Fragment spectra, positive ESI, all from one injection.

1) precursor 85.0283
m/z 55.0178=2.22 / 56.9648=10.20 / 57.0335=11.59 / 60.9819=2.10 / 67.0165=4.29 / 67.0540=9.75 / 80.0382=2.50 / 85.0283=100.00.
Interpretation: The ion is C4H5O2+. A better scan would help confirm this. RT = 81 s

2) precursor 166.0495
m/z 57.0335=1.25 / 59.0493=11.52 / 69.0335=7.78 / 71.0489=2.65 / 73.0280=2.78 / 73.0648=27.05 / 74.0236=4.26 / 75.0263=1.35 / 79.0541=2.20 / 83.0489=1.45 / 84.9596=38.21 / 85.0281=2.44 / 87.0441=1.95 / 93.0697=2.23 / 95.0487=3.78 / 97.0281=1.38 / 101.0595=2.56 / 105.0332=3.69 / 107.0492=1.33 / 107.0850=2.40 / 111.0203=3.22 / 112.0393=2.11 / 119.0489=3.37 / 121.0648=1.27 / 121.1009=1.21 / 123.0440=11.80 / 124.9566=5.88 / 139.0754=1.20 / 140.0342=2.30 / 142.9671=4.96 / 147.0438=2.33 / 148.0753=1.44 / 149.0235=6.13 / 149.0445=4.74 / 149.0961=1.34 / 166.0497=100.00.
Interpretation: Tentative composition C8H8NO3+. Another ion of the same compound would help confirm this. RT = 83 s

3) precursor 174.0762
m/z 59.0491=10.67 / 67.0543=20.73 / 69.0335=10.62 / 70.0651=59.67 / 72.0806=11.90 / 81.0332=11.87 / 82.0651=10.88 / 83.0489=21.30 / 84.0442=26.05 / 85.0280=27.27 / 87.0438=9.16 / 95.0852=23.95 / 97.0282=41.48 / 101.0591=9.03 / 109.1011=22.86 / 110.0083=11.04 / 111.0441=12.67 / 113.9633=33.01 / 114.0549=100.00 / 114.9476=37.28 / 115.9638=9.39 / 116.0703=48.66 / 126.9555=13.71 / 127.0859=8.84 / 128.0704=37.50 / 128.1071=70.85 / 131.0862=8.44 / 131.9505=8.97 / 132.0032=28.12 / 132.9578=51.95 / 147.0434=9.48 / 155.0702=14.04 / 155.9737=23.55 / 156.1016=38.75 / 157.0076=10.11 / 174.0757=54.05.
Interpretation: Tentative composition C7H12NO4+. RT = 82 s.
Fragment ions: 174.0757: C7H12NO4+ (precursor); 128.0704: C6H10NO2+; 116.0703: C5H10NO2+; 114.0549: C5H8NO2+; 111.0441: C6H7O2+; 101.0591: C5H9O2+; 97.0282: C5H5O2+; 87.0438: C4H7O2+; 85.0280: C4H5O2+; 84.0442: C4H6NO+; 83.0489: C5H7O+; 82.0651: C5H8N+; 81.0332: C5H5O+; 72.0806: C4H10N+; 70.0651: C4H8N+; 69.0335: C4H5O+; 67.0543: C5H7+; 59.0491: C3H7O+

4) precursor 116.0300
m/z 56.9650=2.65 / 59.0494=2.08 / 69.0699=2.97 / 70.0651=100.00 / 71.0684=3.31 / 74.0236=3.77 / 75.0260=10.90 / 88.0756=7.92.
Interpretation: No confident match or formula. RT = 81 s

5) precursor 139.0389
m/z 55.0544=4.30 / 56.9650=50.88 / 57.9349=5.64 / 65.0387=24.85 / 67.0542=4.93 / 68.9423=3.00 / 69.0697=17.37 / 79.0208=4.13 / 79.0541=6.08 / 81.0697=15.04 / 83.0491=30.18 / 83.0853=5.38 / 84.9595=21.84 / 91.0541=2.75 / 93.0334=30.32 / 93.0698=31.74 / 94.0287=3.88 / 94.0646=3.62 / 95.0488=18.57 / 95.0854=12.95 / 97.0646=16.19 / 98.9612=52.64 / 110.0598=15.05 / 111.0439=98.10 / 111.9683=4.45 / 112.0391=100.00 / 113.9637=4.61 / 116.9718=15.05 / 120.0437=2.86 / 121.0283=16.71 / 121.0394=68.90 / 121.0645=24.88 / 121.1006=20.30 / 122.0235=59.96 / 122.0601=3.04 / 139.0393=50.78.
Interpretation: Ion C7H7O3+, likely [M+H]+ of C7H6O3; structure open. Much of the strong signal is not assigned to this ion. RT = 89 s

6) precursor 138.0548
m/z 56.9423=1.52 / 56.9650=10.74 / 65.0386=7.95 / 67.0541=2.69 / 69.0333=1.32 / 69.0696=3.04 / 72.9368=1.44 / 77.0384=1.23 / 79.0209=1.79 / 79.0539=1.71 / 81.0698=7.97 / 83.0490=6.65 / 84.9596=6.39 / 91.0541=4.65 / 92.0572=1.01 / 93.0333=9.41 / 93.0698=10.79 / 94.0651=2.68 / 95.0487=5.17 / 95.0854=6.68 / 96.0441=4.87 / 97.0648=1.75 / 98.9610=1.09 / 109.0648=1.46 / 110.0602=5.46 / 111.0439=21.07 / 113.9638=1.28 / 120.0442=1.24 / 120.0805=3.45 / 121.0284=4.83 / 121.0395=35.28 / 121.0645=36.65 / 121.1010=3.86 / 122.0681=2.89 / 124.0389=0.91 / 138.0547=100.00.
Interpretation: The ion is C7H8NO2+. RT = 85 s

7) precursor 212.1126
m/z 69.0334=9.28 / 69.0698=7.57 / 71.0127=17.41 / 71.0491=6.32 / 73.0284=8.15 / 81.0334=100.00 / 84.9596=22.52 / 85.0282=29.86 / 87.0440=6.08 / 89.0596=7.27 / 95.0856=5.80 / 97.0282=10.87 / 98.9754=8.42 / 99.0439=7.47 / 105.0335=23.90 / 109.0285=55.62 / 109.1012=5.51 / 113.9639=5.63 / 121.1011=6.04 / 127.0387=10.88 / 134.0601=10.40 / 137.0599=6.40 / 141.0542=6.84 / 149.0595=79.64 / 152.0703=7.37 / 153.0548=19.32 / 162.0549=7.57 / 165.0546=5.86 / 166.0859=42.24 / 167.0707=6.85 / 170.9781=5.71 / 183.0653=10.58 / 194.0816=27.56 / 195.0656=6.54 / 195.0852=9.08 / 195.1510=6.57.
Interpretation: Tentative composition C7H18NO6+. RT = 80 s.
Fragment ions: 141.0542: C7H9O3+; 127.0387: C6H7O3+; 109.0285: C6H5O2+; 105.0335: C7H5O+; 99.0439: C5H7O2+; 97.0282: C5H5O2+; 89.0596: C4H9O2+; 87.0440: C4H7O2+; 85.0282: C4H5O2+; 81.0334: C5H5O+; 73.0284: C3H5O2+; 71.0491: C4H7O+; 71.0127: C3H3O2+; 69.0698: C5H9+; 69.0334: C4H5O+

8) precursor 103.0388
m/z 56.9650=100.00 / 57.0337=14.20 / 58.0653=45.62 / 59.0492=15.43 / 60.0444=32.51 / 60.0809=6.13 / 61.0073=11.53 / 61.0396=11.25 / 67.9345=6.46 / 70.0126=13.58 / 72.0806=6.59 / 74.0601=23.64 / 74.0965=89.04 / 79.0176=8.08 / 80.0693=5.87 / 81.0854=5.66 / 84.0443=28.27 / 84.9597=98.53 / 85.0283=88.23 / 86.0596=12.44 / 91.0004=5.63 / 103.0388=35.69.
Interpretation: Ion C4H7O3+, likely [M+H]+ of C4H6O3; structure open. RT = 87 s

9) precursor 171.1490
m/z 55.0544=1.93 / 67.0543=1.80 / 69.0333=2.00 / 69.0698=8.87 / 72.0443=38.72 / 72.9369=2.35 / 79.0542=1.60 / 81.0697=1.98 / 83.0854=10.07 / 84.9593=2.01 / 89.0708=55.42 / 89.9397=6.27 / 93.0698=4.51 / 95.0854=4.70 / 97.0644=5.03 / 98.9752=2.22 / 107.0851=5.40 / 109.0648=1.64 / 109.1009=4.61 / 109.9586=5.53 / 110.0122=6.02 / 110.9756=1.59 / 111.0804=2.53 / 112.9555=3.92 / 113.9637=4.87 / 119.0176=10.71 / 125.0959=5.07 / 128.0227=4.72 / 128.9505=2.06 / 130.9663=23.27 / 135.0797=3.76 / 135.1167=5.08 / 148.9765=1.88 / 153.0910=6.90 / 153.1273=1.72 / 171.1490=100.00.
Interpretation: [M+H]+ of C9H18N2O; a weak lead is 3-Cyclohexyl-1,1-dimethylurea, CN(C)C(=O)NC1CCCCC1 or something close to it. RT = 83 s.
Candidates for C9H18N2O [M+H]+, with the chance of each: 3-Cyclohexyl-1,1-dimethylurea, CN(C)C(=O)NC1CCCCC1 20%; none of these 80%
Fragment ions: 171.1490: C9H19N2O+ (precursor); 125.0959: C8H13O+; 111.0804: C7H11O+; 109.1009: C8H13+; 107.0851: C8H11+; 97.0644: C6H9O+; 95.0854: C7H11+; 93.0698: C7H9+; 89.0708: C3H9N2O+; 83.0854: C6H11+; 72.0443: C3H6NO+; 69.0698: C5H9+

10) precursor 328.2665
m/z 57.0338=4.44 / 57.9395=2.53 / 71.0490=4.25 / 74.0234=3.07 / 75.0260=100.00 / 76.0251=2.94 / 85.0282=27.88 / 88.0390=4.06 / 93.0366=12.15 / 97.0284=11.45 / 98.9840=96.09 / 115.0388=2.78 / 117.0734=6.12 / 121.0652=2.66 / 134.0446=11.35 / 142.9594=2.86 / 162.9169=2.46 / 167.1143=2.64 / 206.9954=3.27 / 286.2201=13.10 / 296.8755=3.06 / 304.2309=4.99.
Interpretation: Mass differences fit C3H6 to 286.2201. By mass alone: 85.0282 C4H5O2+. RT = 83 s

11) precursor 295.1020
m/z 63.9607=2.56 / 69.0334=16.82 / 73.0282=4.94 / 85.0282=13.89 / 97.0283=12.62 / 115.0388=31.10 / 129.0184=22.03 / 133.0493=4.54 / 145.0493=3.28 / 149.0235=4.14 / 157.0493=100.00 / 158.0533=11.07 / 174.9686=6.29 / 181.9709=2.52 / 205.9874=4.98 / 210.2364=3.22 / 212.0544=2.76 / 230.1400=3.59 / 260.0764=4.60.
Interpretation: Tentative composition C11H19O9+. RT = 85 s.
Fragment ions: 157.0493: C7H9O4+; 149.0235: C8H5O3+; 133.0493: C5H9O4+; 129.0184: C5H5O4+; 115.0388: C5H7O3+; 97.0283: C5H5O2+; 85.0282: C4H5O2+; 73.0282: C3H5O2+; 69.0334: C4H5O+

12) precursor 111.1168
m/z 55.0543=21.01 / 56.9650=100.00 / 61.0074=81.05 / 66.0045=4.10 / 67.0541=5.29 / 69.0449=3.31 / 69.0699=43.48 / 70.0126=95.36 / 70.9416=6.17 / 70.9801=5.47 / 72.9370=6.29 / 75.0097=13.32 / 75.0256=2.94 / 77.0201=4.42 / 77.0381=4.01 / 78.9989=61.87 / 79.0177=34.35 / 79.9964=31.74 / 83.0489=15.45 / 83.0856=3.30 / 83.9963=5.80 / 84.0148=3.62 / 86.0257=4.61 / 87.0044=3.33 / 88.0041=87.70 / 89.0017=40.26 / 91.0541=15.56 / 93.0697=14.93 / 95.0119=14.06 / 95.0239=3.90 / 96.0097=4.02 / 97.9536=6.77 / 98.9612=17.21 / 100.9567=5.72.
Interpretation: Tentative composition C8H15+. This spectrum alone may not be enough to confirm it. Much of the strong signal is not assigned to this ion. RT = 82 s

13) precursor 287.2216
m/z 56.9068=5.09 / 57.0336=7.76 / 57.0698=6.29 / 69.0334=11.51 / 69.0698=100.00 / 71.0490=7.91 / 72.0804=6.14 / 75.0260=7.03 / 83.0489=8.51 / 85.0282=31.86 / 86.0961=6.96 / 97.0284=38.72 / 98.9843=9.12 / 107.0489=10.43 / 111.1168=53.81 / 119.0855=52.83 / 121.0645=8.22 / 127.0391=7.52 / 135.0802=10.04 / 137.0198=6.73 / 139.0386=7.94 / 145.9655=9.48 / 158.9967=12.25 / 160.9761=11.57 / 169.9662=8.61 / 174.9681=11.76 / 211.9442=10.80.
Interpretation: [M+H]+ of C16H30O4, probably 2,2,4-Trimethyl-1,3-pentadienol diisobutyrate, CC(C)C(=O)OCC(C)(C)C(OC(=O)C(C)C)C(C)C. RT = 82 s.
Candidates for C16H30O4 [M+H]+, with the chance of each: 2,2,4-Trimethyl-1,3-pentadienol diisobutyrate, CC(C)C(=O)OCC(C)(C)C(OC(=O)C(C)C)C(C)C 78%; 2,4,4-trimethylpentane-1,3-diyl bis(2-methylpropanoate), CC(C)C(=O)OCC(C)C(OC(=O)C(C)C)C(C)(C)C 3%; none of these 19%
Fragment ions: 135.0802: C9H11O+; 127.0391: C6H7O3+; 121.0645: C8H9O+; 119.0855: C9H11+; 111.1168: C8H15+; 107.0489: C7H7O+; 97.0284: C5H5O2+; 85.0282: C4H5O2+; 83.0489: C5H7O+; 71.0490: C4H7O+; 69.0698: C5H9+; 69.0334: C4H5O+; 57.0698: C4H9+; 57.0336: C3H5O+

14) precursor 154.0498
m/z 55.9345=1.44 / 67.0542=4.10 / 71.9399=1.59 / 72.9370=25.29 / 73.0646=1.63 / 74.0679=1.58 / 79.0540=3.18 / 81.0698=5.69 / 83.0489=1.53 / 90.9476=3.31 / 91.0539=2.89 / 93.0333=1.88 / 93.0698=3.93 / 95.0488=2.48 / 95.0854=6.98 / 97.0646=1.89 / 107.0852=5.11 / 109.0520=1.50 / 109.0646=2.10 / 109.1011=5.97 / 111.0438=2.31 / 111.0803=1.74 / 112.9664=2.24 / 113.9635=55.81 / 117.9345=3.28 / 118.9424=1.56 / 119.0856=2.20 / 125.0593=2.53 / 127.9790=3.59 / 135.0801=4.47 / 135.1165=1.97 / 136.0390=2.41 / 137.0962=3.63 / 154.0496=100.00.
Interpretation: The ion is C7H8NO3+. RT = 88 s

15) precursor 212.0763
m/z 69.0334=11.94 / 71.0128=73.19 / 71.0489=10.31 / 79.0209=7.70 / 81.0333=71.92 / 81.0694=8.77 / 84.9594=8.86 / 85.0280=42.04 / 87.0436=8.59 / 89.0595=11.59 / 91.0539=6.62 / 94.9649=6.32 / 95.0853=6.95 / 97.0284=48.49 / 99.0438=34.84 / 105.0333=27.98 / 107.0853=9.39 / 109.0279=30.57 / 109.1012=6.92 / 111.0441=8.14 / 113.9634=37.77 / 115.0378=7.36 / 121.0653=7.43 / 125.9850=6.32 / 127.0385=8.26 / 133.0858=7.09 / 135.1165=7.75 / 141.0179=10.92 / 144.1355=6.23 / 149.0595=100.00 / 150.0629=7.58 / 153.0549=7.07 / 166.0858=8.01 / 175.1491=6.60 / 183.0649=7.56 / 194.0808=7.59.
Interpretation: No confident match or formula. RT = 87 s

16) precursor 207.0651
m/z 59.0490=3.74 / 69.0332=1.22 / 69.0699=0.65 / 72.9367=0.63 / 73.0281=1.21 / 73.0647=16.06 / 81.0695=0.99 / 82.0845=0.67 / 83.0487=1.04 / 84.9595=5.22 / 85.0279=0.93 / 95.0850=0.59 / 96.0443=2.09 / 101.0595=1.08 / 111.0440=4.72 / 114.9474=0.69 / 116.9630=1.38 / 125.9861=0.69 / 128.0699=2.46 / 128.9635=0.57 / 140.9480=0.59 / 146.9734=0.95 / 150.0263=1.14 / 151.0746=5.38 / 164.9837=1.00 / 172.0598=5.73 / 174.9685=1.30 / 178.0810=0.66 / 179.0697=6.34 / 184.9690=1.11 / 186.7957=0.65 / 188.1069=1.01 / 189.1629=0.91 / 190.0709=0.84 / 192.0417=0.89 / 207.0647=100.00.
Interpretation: Tentative composition C11H11O4+. RT = 79 s

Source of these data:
Organisms in the study include: Bacteria, Fungi
MS platform: Q Exactive Plus
Sample: material: wood shavings extract; method: reverse phase LC-MS/MS, Q Exactive Plus; extract: 50% methanol soak
Dataset: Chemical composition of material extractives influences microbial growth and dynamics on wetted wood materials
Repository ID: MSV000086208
